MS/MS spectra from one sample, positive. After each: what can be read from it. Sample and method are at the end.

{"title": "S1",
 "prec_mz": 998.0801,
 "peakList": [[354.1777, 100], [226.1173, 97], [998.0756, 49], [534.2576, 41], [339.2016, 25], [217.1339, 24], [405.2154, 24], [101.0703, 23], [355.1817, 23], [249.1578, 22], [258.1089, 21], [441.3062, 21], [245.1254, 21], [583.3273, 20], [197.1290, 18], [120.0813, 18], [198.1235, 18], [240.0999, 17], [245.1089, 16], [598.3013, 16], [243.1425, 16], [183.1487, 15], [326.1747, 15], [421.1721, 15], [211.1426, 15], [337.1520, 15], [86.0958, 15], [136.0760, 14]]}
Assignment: Low-mass fragments fit 136.0760 C8H10NO+, 120.0813 C8H10N+, 101.0703 C4H9N2O+, 86.0958 C5H12N+. Formula: undetermined. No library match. It comes off at 299 s.

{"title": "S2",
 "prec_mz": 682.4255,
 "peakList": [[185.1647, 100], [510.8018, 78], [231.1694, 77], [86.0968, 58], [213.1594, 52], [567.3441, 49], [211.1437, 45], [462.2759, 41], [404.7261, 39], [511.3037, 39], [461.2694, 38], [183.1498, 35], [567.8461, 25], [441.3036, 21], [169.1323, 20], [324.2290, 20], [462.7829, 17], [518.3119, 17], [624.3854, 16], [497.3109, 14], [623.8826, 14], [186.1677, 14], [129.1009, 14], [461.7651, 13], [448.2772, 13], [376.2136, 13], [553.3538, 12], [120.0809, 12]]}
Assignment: Low-mass fragments fit 120.0809 C8H10N+, 86.0968 C5H12N+. Formula: undetermined. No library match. It comes off at 287 s.

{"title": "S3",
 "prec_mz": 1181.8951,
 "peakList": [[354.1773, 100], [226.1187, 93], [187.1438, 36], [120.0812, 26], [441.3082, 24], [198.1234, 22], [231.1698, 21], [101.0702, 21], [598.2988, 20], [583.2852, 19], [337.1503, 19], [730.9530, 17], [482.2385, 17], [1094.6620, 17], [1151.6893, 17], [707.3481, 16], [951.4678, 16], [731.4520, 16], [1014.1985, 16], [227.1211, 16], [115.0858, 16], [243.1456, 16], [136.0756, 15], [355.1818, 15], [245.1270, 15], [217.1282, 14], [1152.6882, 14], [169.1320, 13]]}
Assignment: Low-mass fragments fit 136.0756 C8H10NO+, 120.0812 C8H10N+. Formula: undetermined. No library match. It comes off at 331 s.

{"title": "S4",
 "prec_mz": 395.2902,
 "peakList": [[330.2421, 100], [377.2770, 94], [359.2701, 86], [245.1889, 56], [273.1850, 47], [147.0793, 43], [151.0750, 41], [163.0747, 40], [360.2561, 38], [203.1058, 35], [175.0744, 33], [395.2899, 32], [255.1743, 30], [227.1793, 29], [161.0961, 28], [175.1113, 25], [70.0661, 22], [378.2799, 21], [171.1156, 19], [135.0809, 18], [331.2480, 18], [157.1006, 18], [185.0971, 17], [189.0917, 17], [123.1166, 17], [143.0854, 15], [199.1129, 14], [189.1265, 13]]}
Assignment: Best ion formula, uncertain: C22H39N2O4+. A better scan would help confirm this. It comes off at 316 s.
Assigned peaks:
70.0661: C4H8N+
123.1166: C9H15+
135.0809: C9H11O+
143.0854: C11H11+
151.0750: C9H11O2+
157.1006: C12H13+
161.0961: C11H13O+
163.0747: C10H11O2+
175.0744: C11H11O2+
175.1113: C12H15O+
189.0917: C12H13O2+
189.1265: C13H17O+
203.1058: C13H15O2+
245.1889: C17H25O+
330.2421: C21H32NO2+
359.2701: C22H35N2O2+
395.2899: C22H39N2O4+ (precursor)

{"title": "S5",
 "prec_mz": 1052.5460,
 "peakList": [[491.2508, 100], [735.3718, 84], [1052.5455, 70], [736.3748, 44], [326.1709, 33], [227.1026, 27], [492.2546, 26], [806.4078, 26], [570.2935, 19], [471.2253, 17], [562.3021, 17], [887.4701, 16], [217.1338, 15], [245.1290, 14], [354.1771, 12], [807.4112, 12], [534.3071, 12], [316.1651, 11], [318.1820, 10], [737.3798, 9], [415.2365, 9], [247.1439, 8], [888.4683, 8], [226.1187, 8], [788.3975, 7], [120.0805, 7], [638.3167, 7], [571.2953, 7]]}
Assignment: Tentatively CC(NC(=O)C(NC(=O)C(N)Cc1ccccc1)C(C)C)C(=O)N1CCCC1C(=O)NC(Cc1ccccc1)C(=O)N1CCCC1C(=O)NC(CCC(=O)O)C(=O)NC(C(=O)NC(Cc1ccccc1)C(=O)O)C(C)C or a related isomer (C55H73N9O12, [M+H]+). Class: Carboxylic acids and derivatives. It comes off at 297 s.
Assigned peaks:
120.0805: C8H10N+
217.1338: C13H17N2O+
226.1187: C10H16N3O3+
227.1026: C10H15N2O4+
245.1290: C14H17N2O2+
247.1439: C14H19N2O2+
316.1651: C17H22N3O3+
318.1820: C17H24N3O3+
1052.5455: C55H74N9O12+ (precursor)
Possible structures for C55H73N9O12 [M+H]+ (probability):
CC(NC(=O)C(NC(=O)C(N)Cc1ccccc1)C(C)C)C(=O)N1CCCC1C(=O)NC(Cc1ccccc1)C(=O)N1CCCC1C(=O)NC(CCC(=O)O)C(=O)NC(C(=O)NC(Cc1ccccc1)C(=O)O)C(C)C, p=0.67
none of these, p=0.33

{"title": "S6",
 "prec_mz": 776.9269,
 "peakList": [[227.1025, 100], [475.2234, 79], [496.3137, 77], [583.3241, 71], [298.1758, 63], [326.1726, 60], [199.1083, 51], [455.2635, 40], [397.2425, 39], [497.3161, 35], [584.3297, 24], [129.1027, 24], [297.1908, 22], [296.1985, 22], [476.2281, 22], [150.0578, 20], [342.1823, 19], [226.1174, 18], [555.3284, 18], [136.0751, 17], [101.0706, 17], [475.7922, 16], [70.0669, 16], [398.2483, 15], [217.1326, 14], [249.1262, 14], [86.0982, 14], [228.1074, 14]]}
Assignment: Low-mass fragments fit 129.1027 C6H13N2O+, 101.0706 C4H9N2O+. Formula: undetermined. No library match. It comes off at 298 s.

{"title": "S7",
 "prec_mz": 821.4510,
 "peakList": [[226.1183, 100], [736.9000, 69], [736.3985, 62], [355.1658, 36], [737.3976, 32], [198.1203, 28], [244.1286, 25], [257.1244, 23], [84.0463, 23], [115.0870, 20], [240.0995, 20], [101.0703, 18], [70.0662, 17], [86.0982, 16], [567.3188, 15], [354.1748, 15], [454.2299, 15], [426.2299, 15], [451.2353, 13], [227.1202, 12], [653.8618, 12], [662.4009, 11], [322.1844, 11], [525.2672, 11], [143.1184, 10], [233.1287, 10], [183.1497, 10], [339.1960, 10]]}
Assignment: Low-mass fragments fit 143.1184 C7H15N2O+, 115.0870 C5H11N2O+, 101.0703 C4H9N2O+. Formula: undetermined. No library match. It comes off at 282 s.

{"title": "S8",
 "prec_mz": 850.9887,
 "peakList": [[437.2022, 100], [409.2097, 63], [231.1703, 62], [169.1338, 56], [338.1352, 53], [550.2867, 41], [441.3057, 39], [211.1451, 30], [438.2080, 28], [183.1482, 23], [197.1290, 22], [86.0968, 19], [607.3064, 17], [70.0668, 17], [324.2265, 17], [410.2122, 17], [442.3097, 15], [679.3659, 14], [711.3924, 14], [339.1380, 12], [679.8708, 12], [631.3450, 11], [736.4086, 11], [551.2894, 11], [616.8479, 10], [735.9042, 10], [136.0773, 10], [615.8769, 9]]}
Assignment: Low-mass fragments fit 169.1338 C9H17N2O+, 86.0968 C5H12N+. Formula: undetermined. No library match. It comes off at 308 s.

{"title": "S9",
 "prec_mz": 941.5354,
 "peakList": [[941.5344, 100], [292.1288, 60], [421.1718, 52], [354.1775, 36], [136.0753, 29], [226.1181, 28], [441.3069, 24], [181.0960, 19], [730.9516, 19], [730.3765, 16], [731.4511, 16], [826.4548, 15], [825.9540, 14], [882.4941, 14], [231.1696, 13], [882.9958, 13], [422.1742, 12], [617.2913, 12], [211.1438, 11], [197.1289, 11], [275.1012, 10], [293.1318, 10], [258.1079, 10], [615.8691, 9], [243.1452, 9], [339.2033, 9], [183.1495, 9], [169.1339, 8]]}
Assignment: Low-mass fragments fit 169.1339 C9H17N2O+. Formula: undetermined. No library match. It comes off at 292 s.

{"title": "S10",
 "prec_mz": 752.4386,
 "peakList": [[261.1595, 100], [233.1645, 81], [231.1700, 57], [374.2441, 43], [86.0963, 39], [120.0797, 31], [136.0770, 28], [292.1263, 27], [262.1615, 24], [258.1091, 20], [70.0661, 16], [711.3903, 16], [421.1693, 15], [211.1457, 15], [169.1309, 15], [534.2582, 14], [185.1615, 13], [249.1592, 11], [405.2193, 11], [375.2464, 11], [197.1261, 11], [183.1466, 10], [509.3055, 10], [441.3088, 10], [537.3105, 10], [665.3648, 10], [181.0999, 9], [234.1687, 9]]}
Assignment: Low-mass fragments fit 86.0963 C5H12N+. Formula: undetermined. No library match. It comes off at 317 s.

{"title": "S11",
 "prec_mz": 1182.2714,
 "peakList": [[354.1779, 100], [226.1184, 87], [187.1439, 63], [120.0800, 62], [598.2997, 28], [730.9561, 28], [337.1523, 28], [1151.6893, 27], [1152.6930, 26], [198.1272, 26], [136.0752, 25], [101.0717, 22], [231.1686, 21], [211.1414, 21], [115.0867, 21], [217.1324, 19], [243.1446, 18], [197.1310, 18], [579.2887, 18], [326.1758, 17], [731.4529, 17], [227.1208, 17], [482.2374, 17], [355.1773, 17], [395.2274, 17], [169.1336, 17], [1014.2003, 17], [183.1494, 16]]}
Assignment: Low-mass fragments fit 169.1336 C9H17N2O+, 115.0867 C5H11N2O+. Formula: undetermined. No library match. It comes off at 331 s.

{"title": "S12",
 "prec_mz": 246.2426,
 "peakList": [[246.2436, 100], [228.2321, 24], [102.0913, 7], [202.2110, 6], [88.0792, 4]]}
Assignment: Composition C14H32NO2+; not identified further. It comes off at 303 s.
Assigned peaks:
102.0913: C5H12NO+
228.2321: C14H30NO+
246.2436: C14H32NO2+ (precursor)
Possible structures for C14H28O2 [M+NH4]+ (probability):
Myristic acid, CCCCCCCCCCCCCC(=O)O, p=0.30
none of these, p=0.70

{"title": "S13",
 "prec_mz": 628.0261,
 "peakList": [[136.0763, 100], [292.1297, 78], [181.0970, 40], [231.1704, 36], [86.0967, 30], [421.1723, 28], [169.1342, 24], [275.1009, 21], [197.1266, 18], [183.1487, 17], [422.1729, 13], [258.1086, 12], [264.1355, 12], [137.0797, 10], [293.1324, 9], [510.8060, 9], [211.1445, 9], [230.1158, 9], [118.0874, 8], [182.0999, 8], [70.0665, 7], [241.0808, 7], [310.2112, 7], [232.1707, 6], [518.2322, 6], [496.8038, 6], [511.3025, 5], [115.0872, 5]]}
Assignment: Low-mass fragments fit 169.1342 C9H17N2O+, 136.0763 C8H10NO+, 115.0872 C5H11N2O+, 86.0967 C5H12N+. Formula: undetermined. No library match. It comes off at 294 s.

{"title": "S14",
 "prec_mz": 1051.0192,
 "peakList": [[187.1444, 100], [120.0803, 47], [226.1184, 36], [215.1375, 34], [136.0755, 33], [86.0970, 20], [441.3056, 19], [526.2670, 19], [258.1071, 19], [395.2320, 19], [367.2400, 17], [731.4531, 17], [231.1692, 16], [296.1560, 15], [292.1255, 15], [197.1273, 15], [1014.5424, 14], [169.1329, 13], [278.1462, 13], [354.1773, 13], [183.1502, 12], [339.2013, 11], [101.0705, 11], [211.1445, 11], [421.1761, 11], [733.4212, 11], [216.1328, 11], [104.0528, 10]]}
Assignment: Low-mass fragments fit 136.0755 C8H10NO+, 120.0803 C8H10N+, 101.0705 C4H9N2O+, 86.0970 C5H12N+. Formula: undetermined. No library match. It comes off at 332 s.

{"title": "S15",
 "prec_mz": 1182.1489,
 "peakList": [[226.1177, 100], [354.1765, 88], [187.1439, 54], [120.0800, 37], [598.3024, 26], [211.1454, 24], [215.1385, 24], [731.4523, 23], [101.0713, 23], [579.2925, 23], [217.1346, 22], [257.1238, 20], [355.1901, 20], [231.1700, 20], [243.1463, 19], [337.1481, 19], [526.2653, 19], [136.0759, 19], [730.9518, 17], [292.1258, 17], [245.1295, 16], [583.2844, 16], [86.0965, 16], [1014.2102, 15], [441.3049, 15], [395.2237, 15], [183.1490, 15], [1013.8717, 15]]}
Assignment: Low-mass fragments fit 136.0759 C8H10NO+, 101.0713 C4H9N2O+, 86.0965 C5H12N+. Formula: undetermined. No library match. It comes off at 333 s.

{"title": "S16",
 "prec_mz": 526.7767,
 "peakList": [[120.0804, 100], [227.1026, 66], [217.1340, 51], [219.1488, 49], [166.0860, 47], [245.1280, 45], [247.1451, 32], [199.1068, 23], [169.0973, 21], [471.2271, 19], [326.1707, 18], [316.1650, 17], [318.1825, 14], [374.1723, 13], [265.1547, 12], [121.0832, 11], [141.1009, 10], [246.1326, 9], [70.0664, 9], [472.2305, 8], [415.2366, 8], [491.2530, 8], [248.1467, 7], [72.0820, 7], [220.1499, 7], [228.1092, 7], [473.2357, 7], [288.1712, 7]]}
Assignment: Low-mass fragments fit 169.0973 C8H13N2O2+, 120.0804 C8H10N+. Formula: undetermined. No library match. It comes off at 297 s.

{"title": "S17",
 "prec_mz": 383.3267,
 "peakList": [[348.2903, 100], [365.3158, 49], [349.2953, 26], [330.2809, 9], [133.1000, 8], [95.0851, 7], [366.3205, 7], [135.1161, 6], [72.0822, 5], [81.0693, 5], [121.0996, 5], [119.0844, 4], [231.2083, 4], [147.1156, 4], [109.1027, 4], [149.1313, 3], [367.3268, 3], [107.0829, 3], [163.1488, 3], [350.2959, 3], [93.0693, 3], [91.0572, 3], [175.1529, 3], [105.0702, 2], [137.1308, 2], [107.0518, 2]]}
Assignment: Precursor loses H2O to 365.3158, H2O + NH3 to 348.2903. Tentative formulas, best first: C22H43N2O3+ (40% of fragment height). The first would be C22H42N2O3 as [M+H]+. Assuming C22H43N2O3+: fragments: 365.3158 C22H41N2O2+, 348.2903 C22H38NO2+, 135.1161 C10H15+, 95.0851 C7H11+, 81.0693 C6H9+. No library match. It comes off at 324 s.

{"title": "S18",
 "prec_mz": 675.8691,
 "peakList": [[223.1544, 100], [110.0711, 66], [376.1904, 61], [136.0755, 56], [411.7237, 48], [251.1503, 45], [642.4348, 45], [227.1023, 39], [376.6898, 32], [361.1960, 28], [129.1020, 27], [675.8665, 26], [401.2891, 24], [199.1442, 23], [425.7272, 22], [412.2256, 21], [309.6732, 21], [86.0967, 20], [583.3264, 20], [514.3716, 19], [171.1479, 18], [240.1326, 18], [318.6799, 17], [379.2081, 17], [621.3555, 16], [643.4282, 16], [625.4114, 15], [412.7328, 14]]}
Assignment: Low-mass fragments fit 136.0755 C8H10NO+, 110.0711 C5H8N3+, 86.0967 C5H12N+. Formula: undetermined. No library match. It comes off at 295 s.

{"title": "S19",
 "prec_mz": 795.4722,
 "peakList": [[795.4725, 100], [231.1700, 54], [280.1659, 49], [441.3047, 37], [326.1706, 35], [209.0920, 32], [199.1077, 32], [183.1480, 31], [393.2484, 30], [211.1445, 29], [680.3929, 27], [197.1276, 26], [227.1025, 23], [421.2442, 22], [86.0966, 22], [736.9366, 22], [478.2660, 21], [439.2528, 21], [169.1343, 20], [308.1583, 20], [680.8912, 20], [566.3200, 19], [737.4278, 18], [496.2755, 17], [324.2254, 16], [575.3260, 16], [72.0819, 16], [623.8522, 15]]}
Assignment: Low-mass fragments fit 169.1343 C9H17N2O+, 86.0966 C5H12N+. Formula: undetermined. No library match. It comes off at 291 s.

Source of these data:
Source given for the study: food metagenome
Acquired on: maXis
Run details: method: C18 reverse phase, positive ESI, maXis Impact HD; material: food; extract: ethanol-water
Study: GFOP - Food - Plate1-26;28
